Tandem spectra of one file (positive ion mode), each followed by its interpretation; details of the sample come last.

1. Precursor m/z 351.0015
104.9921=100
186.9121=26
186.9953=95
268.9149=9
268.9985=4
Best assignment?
Reads as salt cluster ion (C8H12O8Na5+). Retention time: 2.8 min.

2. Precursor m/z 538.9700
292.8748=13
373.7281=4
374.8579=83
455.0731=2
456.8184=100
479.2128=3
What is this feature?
Likely inorganic or metal-containing ion. A better scan would help confirm this. Retention time: 2.8 min.

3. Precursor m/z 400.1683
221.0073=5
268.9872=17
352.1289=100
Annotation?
Ion formula C21H26N3O3S+; adduct and structure open. A better scan would help confirm this. Some main peaks are unassigned, so the spectrum may be mixed. Retention time: 2.9 min.

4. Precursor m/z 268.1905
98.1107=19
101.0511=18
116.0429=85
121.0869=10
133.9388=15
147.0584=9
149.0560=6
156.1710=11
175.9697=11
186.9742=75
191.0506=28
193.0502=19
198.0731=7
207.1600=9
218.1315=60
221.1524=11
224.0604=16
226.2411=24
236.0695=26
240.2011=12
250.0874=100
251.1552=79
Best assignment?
Best ion formula, uncertain: C15H26NO3+. A better scan would help confirm this. Some main peaks are unassigned, so the spectrum may be mixed. Retention time: 2.9 min.

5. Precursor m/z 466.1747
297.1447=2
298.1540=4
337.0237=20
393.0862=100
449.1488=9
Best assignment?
Unknown. Retention time: 3.0 min.

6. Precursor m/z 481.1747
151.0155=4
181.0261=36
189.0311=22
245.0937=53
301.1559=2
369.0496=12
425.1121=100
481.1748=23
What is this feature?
Ranked ion formulas (unconfirmed): C20H35O9P2+, score 0.17. Losses from the precursor: C4H8 to 425.1121. Retention time: 3.0 min.

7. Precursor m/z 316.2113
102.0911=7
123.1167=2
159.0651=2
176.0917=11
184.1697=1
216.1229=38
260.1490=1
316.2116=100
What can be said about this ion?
[M+H]+ of C16H29NO5; best candidate, uncertain: COC(=O)CCC(=O)OCCN1C(C)(C)CC(O)CC1(C)C. Retention time: 3.2 min.
Peak assignments: m/z 102.0911 C5H12NO+; m/z 123.1167 C9H15+ (C7H15NO5 lost); m/z 159.0651 C7H11O4+ (C9H19NO lost); m/z 176.0917 C7H14NO4+ (C9H16O lost); m/z 216.1229 C10H18NO4+ (C6H12O lost); m/z 316.2116 precursor
Ranked candidates for C16H29NO5 [M+H]+: COC(=O)CCC(=O)OCCN1C(C)(C)CC(O)CC1(C)C: 65%; C=C(CC(=O)OC)OOCCN1C(C)(C)CC(O)CC1(C)C: 6%; COC(=O)CCC(=O)OCCN1C(C)(C)CCC(O)C1(C)C: 3%; not listed: 26%

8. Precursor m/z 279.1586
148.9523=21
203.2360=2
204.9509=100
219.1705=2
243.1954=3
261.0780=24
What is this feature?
Ion formula C16H23O4+; adduct and structure open. A better scan would help confirm this. Some main peaks are unassigned, so the spectrum may be mixed. Retention time: 3.4 min.

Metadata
Instrument: LTQ Velos ETD
Method: LC-MS/MS lipidomics, positive mode
Run type: pooled QC
Title: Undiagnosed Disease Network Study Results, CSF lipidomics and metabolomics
